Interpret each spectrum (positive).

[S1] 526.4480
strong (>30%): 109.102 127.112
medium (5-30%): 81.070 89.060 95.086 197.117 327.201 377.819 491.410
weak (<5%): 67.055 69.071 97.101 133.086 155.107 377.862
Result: Ion formula probably C31H60NO5+. This ion alone may not settle the call. (p = 0.61). RT = 421 s.
Peak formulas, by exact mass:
- m/z 491.410 C31H55O4+ (loss of H2O + NH3)
- m/z 197.117 C11H17O3+
- m/z 127.112 C8H15O+
- m/z 109.102 C8H13+
- m/z 95.086 C7H11+
- m/z 81.070 C6H9+
- m/z 69.071 C5H9+

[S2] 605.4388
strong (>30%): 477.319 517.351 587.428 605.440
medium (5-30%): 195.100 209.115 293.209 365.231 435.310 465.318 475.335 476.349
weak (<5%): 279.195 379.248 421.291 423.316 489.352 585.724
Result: C34H62NaO7+; most likely C34H62O7 as [M+Na]+. No structure assigned. This ion alone may not settle the call. (p = 0.83). RT = 368 s.
Peak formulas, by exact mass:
- m/z 605.440 precursor
- m/z 587.428 C34H60NaO6+ (loss of H2O)
- m/z 517.351 C29H50NaO6+ (loss of C5H12O)
- m/z 477.319 C26H46NaO6+
- m/z 465.318 C25H46NaO6+
- m/z 365.231 C19H34NaO5+
- m/z 293.209 C16H30NaO3+
- m/z 209.115 C10H18NaO3+
- m/z 195.100 C9H16NaO3+

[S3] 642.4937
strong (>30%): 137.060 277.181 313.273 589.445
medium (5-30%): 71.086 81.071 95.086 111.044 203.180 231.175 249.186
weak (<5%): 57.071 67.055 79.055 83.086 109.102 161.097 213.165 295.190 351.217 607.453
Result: C36H68NO8+; most likely C36H64O8 as [M+NH4]+. No structure assigned. (p = 0.90). RT = 423 s.
Peak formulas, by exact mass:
- m/z 351.217 C20H31O5+
- m/z 313.273 C19H37O3+
- m/z 295.190 C17H27O4+
- m/z 277.181 C17H25O3+
- m/z 249.186 C16H25O2+
- m/z 231.175 C16H23O+
- m/z 213.165 C16H21+
- m/z 203.180 C15H23+
- m/z 137.060 C8H9O2+
- m/z 111.044 C6H7O2+
- m/z 95.086 C7H11+
- m/z 83.086 C6H11+
- m/z 81.071 C6H9+
- m/z 71.086 C5H11+
- m/z 57.071 C4H9+

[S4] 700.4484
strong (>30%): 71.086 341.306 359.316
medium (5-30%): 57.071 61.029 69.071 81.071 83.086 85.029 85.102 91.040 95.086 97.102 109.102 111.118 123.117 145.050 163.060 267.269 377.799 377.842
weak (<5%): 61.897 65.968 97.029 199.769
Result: Ion formula probably C33H66NO14+. RT = 326 s.
Peak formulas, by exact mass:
- m/z 359.316 C21H43O4+
- m/z 341.306 C21H41O3+
- m/z 267.269 C18H35O+
- m/z 163.060 C6H11O5+
- m/z 145.050 C6H9O4+
- m/z 123.117 C9H15+
- m/z 111.118 C8H15+
- m/z 109.102 C8H13+
- m/z 97.102 C7H13+
- m/z 97.029 C5H5O2+
- m/z 95.086 C7H11+
- m/z 91.040 C3H7O3+
- m/z 85.102 C6H13+
- m/z 85.029 C4H5O2+
- m/z 83.086 C6H11+
- m/z 81.071 C6H9+
- m/z 71.086 C5H11+
- m/z 69.071 C5H9+
- m/z 61.029 C2H5O2+
- m/z 57.071 C4H9+

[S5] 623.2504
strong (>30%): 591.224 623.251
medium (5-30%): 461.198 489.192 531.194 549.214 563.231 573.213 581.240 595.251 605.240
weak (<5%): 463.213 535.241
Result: Losses from the precursor: H2O to 605.240, CH4O to 591.224, C2H2O to 581.240, C2H4O2 to 563.231. Tentative formulas, best first: C35H35N4O7+ 0.12. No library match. RT = 371 s

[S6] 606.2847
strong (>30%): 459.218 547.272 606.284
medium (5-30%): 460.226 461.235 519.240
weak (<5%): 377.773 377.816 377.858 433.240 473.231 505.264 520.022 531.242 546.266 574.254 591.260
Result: Tentative formulas, best first: C38H40NO6+ 0.42. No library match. RT = 402 s

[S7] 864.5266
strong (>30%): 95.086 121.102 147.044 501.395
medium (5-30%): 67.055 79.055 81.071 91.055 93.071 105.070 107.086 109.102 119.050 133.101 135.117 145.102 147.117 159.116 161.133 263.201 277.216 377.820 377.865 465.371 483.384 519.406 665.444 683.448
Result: Small ions: 161.133 C12H17+, 147.117 C11H15+, 145.102 C11H13+, 135.117 C10H15+, 133.101 C10H13+, 121.102 C9H13+, 109.102 C8H13+, 107.086 C8H11+, 105.070 C8H9+, 95.086 C7H11+, 93.071 C7H9+, 91.055 C7H7+, 81.071 C6H9+, 79.055 C6H7+, 67.055 C5H7+. No confident formula. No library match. RT = 334 s

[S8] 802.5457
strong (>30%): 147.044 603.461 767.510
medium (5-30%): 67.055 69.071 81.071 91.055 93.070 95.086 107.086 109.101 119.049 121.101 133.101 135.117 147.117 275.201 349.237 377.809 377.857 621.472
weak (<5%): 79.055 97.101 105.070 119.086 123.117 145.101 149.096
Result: Losses from the precursor: H2O + NH3 to 767.510. Small ions: 147.117 C11H15+, 135.117 C10H15+, 133.101 C10H13+, 121.101 C9H13+, 109.101 C8H13+, 107.086 C8H11+, 95.086 C7H11+, 93.070 C7H9+, 91.055 C7H7+, 81.071 C6H9+, 69.071 C5H9+, 67.055 C5H7+. No confident formula. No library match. RT = 432 s

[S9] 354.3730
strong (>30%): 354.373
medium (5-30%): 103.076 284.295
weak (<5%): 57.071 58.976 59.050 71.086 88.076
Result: [M+H]+ of C23H47NO; a weak lead is N-(3-methylbutyl)octadecanamide, CCCCCCCCCCCCCCCCCC(=O)NCCC(C)C or something close to it. (p = 0.51). RT = 432 s.
Candidates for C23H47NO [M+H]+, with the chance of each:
- N-(3-methylbutyl)octadecanamide, CCCCCCCCCCCCCCCCCC(=O)NCCC(C)C (11%)
- CCCCCCCCCCCCCCCCCC(=O)NCC(C)CC (in silico) (4%)
- other (85%)
Peak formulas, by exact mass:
- m/z 354.373 precursor
- m/z 284.295 C18H38NO+ (loss of C5H10)
- m/z 88.076 C4H10NO+
- m/z 71.086 C5H11+
- m/z 59.050 C3H7O+
- m/z 57.071 C4H9+

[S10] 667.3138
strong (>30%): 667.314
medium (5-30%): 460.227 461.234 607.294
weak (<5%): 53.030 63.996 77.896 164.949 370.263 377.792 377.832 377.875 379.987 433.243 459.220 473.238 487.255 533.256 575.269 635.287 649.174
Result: Ion formula probably C38H43N4O7+. (p = 0.61). RT = 355 s.
Peak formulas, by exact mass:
- m/z 667.314 precursor
- m/z 635.287 C37H39N4O6+ (loss of CH4O)
- m/z 607.294 C36H39N4O5+ (loss of C2H4O2)
- m/z 575.269 C35H35N4O4+ (loss of C3H8O3)
- m/z 487.255 C25H35N4O6+
- m/z 473.238 C31H29N4O+
- m/z 433.243 C29H29N4+

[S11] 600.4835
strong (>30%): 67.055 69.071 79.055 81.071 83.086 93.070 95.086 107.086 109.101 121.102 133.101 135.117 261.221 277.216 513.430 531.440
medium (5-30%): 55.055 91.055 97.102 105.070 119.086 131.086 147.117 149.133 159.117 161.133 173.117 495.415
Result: C34H66NO7+; most likely C34H62O7 as [M+NH4]+. No structure assigned. (p = 0.86). RT = 367 s.
Peak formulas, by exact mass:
- m/z 277.216 C18H29O2+
- m/z 261.221 C18H29O+
- m/z 173.117 C9H17O3+
- m/z 161.133 C12H17+
- m/z 159.117 C12H15+
- m/z 149.133 C11H17+
- m/z 147.117 C11H15+
- m/z 135.117 C10H15+
- m/z 133.101 C10H13+
- m/z 131.086 C10H11+
- m/z 121.102 C9H13+
- m/z 119.086 C9H11+
- m/z 109.101 C8H13+
- m/z 107.086 C8H11+
- m/z 105.070 C8H9+
- m/z 97.102 C7H13+
- m/z 95.086 C7H11+
- m/z 93.070 C7H9+
- m/z 91.055 C7H7+
- m/z 83.086 C6H11+
- m/z 81.071 C6H9+
- m/z 79.055 C6H7+
- m/z 69.071 C5H9+
- m/z 67.055 C5H7+
- m/z 55.055 C4H7+

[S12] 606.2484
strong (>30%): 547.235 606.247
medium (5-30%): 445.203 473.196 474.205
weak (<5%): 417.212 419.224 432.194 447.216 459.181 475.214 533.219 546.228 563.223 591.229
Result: Losses from the precursor: C2H4O2 to 546.228. Tentative formulas, best first: C37H36NO7+ 0.32. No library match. RT = 329 s

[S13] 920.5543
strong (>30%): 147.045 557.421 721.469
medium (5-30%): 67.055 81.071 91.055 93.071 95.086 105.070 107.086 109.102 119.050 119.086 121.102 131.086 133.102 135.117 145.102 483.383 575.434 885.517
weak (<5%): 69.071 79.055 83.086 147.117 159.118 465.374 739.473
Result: Small ions: 145.102 C11H13+, 135.117 C10H15+, 133.102 C10H13+, 131.086 C10H11+, 121.102 C9H13+, 119.086 C9H11+, 109.102 C8H13+, 107.086 C8H11+, 105.070 C8H9+, 95.086 C7H11+, 93.071 C7H9+, 91.055 C7H7+, 81.071 C6H9+, 67.055 C5H7+. No confident formula. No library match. RT = 363 s

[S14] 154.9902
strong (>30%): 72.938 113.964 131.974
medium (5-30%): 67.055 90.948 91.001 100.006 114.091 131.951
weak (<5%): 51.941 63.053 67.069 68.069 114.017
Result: Reads as inorganic or metal-containing ion. (p = 0.80). RT = 346 s

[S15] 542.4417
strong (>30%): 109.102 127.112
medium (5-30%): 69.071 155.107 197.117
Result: Tentative formulas, best first: C31H60NO6+ 0.88. Under C31H60NO6+: main product ions: 197.117 C11H17O3+, 155.107 C9H15O2+, 127.112 C8H15O+, 109.102 C8H13+, 69.071 C5H9+. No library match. RT = 417 s

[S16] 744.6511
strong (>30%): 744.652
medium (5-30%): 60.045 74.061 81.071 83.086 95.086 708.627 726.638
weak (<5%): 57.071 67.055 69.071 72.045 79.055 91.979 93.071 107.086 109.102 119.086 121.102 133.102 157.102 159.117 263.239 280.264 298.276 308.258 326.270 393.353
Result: Ion formula probably C47H86NO5+. (p = 0.71). RT = 412 s.
Peak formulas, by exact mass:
- m/z 744.652 precursor
- m/z 393.353 C29H45+
- m/z 326.270 C19H36NO3+
- m/z 308.258 C19H34NO2+
- m/z 298.276 C18H36NO2+
- m/z 280.264 C18H34NO+
- m/z 263.239 C18H31O+
- m/z 159.117 C12H15+
- m/z 157.102 C12H13+
- m/z 133.102 C10H13+
- m/z 121.102 C9H13+
- m/z 119.086 C9H11+
- m/z 109.102 C8H13+
- m/z 107.086 C8H11+
- m/z 95.086 C7H11+
- m/z 93.071 C7H9+
- m/z 83.086 C6H11+
- m/z 81.071 C6H9+
- m/z 79.055 C6H7+
- m/z 74.061 C3H8NO+
- m/z 72.045 C3H6NO+
- m/z 69.071 C5H9+
- m/z 67.055 C5H7+
- m/z 60.045 C2H6NO+
- m/z 57.071 C4H9+

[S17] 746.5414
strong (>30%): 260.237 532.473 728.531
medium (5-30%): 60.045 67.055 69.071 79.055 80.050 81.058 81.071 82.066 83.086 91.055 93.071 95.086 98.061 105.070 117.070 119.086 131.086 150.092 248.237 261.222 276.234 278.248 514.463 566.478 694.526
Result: Ion formula probably C40H76NO11+. This ion alone may not settle the call. (p = 0.77). RT = 405 s.
Peak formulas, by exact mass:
- m/z 728.531 C40H74NO10+ (loss of H2O)
- m/z 566.478 C34H64NO5+
- m/z 532.473 C34H62NO3+
- m/z 278.248 C18H32NO+
- m/z 276.234 C18H30NO+
- m/z 261.222 C18H29O+
- m/z 260.237 C18H30N+
- m/z 248.237 C17H30N+
- m/z 150.092 C9H12NO+
- m/z 131.086 C10H11+
- m/z 119.086 C9H11+
- m/z 117.070 C9H9+
- m/z 105.070 C8H9+
- m/z 98.061 C5H8NO+
- m/z 95.086 C7H11+
- m/z 93.071 C7H9+
- m/z 91.055 C7H7+
- m/z 83.086 C6H11+
- m/z 82.066 C5H8N+
- m/z 81.071 C6H9+
- m/z 80.050 C5H6N+
- m/z 79.055 C6H7+
- m/z 69.071 C5H9+
- m/z 67.055 C5H7+
- m/z 60.045 C2H6NO+

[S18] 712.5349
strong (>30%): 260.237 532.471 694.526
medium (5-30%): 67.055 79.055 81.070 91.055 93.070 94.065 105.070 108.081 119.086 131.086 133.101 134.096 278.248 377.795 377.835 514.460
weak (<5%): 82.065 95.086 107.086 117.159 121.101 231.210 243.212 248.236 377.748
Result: Losses from the precursor: H2O to 694.526, C6H12O6 to 532.471. Tentative formulas, best first: C40H74NO9+ 0.84; C38H75NNaO9+ 0.12. Top candidate: [M+H]+ of C40H73NO9. Under C40H74NO9+: peaks explained: 694.526 C40H72NO8+, 278.248 C18H32NO+, 260.237 C18H30N+, 243.212 C18H27+, 134.096 C9H12N+, 133.101 C10H13+, 131.086 C10H11+, 119.086 C9H11+, 108.081 C7H10N+, 107.086 C8H11+, 105.070 C8H9+, 95.086 C7H11+, 94.065 C6H8N+, 93.070 C7H9+, 91.055 C7H7+, 82.065 C5H8N+, 81.070 C6H9+, 79.055 C6H7+, 67.055 C5H7+. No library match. RT = 428 s

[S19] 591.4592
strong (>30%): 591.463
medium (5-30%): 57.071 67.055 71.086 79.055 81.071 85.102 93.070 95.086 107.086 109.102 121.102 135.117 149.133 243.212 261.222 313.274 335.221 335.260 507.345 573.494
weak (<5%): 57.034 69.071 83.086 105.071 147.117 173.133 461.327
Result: Small ions: 173.133 C13H17+, 149.133 C11H17+, 147.117 C11H15+, 135.117 C10H15+, 121.102 C9H13+, 109.102 C8H13+, 107.086 C8H11+, 105.071 C8H9+, 95.086 C7H11+, 93.070 C7H9+, 85.102 C6H13+, 83.086 C6H11+, 81.071 C6H9+, 79.055 C6H7+, 71.086 C5H11+, 69.071 C5H9+, 67.055 C5H7+, 57.071 C4H9+, 57.034 C3H5O+. Tentative formulas, best first: C36H63O6+ 0.10. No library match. RT = 438 s

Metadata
Source: Nuxia coriacea
Instrument: Q Exactive
Study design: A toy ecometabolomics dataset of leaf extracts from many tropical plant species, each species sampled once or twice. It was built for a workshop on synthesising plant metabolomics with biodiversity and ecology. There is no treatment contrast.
Material: leaves
Method: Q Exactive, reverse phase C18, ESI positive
Extract: ethyl acetate (100%)
Project: sdiv ecometabolomics toydataset
